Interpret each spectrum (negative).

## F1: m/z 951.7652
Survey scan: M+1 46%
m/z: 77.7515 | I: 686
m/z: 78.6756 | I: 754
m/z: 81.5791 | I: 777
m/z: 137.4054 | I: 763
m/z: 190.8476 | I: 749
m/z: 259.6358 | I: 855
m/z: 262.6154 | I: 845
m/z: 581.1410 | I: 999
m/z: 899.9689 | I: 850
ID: Ion formula probably C60H103O8-. This scan alone may not settle the call. Some main peaks are unassigned, so the spectrum may be mixed. Observed at 16.5 min. CE 25.

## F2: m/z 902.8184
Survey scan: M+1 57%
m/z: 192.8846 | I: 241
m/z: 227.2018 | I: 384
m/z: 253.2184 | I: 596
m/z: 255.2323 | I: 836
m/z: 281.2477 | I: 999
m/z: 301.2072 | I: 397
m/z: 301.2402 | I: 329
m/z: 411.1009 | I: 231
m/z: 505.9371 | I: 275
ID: Ion formula probably C57H108NO6-. This scan alone may not settle the call. Estimated probability 0.78. Observed at 16.5 min. CE 25.
Peak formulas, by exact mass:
m/z 227.2018 C14H27O2-
m/z 255.2323 C16H31O2-
m/z 281.2477 C18H33O2-
m/z 301.2402 C20H31NO-•

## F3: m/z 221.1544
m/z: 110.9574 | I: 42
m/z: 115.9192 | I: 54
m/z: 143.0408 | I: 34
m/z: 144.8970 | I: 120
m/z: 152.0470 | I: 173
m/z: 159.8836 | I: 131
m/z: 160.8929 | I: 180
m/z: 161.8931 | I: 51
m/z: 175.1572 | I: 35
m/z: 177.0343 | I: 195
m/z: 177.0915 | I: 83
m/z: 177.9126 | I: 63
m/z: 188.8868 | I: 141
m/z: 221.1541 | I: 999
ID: Ion formula probably C14H21O2-. May be an in-source fragment. The spectrum may be mixed. Observed at 16.5 min. CE 25.

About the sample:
MS platform: Thermo Q Exactive Plus Orbitrap
Sample: run type: pooled QC; method: negative mode, reversed phase C18; material: Liver; chromatography: Reversed phase; ACQUITY UPLC CSH C18 (100 x 2.1mm,1.7um)
Dataset: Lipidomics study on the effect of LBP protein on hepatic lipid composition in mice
